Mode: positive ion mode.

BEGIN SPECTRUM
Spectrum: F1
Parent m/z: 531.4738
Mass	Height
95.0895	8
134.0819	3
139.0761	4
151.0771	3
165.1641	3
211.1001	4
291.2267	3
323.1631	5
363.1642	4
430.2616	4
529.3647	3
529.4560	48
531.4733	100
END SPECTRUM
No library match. No formula scored well. Small ions: 165.1641 C12H21+, 151.0771 C9H11O2+, 134.0819 C5H12NO3+. It comes off at 9.7 min.

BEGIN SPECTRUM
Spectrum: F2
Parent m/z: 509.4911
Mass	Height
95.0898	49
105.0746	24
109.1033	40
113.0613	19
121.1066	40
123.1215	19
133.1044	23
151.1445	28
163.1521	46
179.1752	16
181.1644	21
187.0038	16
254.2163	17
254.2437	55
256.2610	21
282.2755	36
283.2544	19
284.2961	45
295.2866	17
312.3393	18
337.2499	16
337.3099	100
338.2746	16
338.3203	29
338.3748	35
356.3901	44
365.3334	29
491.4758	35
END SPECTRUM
Ion formula probably C33H65O3+. It comes off at 9.7 min.

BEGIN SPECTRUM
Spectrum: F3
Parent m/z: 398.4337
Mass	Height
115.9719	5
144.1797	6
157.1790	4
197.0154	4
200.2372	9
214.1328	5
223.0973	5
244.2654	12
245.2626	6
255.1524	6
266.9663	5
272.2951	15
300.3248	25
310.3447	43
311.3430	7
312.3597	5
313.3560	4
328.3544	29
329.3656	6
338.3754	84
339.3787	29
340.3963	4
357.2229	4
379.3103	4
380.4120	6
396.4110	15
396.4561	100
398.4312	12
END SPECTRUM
Ion formula probably C26H56NO+. This scan alone may not settle the call. It comes off at 10.1 min.

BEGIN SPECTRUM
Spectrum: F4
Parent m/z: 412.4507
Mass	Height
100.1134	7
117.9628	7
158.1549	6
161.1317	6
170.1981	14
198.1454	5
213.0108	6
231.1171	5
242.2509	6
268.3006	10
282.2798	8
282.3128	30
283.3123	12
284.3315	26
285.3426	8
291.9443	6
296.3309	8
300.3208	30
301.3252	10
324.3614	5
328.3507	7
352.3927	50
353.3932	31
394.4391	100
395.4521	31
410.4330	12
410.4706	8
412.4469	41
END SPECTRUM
Ion formula C27H58NO+; adduct and structure open. It comes off at 10.2 min.

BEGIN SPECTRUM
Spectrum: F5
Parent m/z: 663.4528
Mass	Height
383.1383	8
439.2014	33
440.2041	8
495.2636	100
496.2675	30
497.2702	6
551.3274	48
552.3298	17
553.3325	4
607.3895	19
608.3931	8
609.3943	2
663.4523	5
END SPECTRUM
Ion formula probably C42H64O4P+. Another ion of the same compound would help confirm this. It comes off at 10.2 min.

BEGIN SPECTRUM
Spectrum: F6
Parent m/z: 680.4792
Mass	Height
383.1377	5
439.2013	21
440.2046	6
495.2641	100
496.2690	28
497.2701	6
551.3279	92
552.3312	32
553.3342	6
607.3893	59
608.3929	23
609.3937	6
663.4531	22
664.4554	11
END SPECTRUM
Ion formula probably C42H67NO4P+. It comes off at 10.2 min.

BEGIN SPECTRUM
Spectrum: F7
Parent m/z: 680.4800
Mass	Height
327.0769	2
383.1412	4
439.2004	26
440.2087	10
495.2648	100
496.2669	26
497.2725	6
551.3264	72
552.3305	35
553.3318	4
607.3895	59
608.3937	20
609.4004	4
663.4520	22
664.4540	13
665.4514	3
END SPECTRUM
Ion formula C42H67NO4P+; adduct and structure open. This scan alone may not settle the call. It comes off at 10.3 min.

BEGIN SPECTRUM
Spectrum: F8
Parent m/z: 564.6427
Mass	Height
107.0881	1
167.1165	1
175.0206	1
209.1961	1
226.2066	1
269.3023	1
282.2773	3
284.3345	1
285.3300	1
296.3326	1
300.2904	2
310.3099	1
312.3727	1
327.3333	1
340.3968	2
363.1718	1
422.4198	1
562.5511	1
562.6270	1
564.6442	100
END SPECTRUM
Ion formula probably C39H82N+. It comes off at 10.3 min.

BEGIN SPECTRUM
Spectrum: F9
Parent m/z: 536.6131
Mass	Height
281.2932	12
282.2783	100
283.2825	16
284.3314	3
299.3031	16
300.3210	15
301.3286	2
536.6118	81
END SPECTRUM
Ion formula probably C37H78N+. Some main peaks are unassigned, so the spectrum may be mixed. It comes off at 10.4 min.

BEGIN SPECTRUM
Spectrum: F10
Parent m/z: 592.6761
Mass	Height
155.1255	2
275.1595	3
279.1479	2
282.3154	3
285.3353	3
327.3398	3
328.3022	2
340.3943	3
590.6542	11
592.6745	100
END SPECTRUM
Ion formula probably C41H86N+. This scan alone may not settle the call. It comes off at 10.5 min.

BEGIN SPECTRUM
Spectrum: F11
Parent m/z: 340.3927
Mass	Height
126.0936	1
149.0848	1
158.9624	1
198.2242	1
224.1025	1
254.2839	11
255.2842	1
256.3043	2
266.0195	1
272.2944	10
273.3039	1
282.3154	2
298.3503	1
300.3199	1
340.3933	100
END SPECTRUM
Ion formula C23H50N+; adduct and structure open. This scan alone may not settle the call. It comes off at 10.5 min.

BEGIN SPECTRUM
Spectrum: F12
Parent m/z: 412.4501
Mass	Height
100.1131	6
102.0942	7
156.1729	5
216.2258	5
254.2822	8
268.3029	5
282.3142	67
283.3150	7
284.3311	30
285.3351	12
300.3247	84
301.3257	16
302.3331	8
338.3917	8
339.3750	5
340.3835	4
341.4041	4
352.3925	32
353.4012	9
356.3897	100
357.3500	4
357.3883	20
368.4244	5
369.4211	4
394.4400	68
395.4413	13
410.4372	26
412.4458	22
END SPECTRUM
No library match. No formula scored well. Neutral losses: C4H8 to 356.3897. Small ions: 100.1131 C6H14N+. It comes off at 10.8 min.

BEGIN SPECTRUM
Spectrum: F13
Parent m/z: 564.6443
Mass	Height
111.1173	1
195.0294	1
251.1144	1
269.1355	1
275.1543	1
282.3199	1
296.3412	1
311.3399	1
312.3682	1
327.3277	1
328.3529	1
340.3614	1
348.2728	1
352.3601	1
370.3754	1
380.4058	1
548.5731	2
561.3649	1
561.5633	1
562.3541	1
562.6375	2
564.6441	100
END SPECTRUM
Ion formula probably C39H82N+. It comes off at 10.9 min.

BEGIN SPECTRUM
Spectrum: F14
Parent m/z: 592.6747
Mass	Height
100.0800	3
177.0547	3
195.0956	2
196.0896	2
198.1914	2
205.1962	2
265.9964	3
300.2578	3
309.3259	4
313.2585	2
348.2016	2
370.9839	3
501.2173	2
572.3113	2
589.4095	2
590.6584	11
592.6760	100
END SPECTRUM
Ion formula probably C41H86N+. It comes off at 11.0 min.

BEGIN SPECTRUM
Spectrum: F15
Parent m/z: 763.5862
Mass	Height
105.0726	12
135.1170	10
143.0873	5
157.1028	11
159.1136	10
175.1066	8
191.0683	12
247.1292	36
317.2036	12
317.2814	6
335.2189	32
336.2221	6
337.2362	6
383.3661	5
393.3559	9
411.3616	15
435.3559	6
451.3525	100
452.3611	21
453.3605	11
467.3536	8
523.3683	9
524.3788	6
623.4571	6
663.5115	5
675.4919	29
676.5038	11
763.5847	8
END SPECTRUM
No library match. No formula scored well. Small ions: 157.1028 C12H13+, 143.0873 C11H11+, 135.1170 C10H15+. It comes off at 11.1 min.

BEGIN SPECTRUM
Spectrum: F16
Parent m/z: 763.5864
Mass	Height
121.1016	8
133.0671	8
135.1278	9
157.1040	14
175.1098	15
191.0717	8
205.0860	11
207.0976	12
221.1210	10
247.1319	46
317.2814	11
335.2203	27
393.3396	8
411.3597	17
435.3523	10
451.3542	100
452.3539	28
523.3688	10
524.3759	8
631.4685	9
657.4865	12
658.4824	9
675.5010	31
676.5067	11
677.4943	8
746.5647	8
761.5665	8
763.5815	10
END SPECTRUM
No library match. No formula scored well. Small ions: 121.1016 C9H13+. It comes off at 11.2 min.

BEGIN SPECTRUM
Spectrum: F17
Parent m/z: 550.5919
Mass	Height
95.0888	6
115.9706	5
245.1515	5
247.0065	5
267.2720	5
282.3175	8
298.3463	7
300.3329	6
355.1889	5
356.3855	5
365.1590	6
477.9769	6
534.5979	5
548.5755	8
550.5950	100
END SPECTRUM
Ion formula probably C37H76NO+. It comes off at 11.3 min.

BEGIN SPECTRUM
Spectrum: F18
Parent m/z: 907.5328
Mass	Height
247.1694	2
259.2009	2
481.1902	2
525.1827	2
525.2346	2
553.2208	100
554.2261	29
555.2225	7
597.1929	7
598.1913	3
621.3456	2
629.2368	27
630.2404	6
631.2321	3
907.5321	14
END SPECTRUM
Ion formula probably C55H72N4NaO6+. Confidence 0.51. It comes off at 11.4 min.
Peaks:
  907.5321 C55H72N4NaO6+ precursor
  629.2368 C35H34N4NaO6+
Possible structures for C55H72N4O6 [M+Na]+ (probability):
  Pheophytin-b, C=Cc1c(C)c2cc3nc(c4c5[nH]c(cc6nc(cc1[nH]2)C(C=O)=C6CC)c(C)c5C(=O)C4C(=O)OC)C(CCC(=O)OCC=C(C)CCCC(C)CCCC(C)CCCC(C)C)C3C, p=12%
  not listed, p=88%

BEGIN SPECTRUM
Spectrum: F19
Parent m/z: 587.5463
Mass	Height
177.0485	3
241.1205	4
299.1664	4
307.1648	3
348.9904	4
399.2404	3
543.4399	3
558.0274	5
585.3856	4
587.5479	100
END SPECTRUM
Ion formula probably C36H72N2NaO2+. Another ion of the same compound would help confirm this. It comes off at 11.4 min.

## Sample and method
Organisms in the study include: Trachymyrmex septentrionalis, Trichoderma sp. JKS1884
Mass spectrometer: maXis
This injection: treatment: untreated (dry); extract: dichloromethane:methanol 2:1; time: day 0; material: fungus garden
Dataset: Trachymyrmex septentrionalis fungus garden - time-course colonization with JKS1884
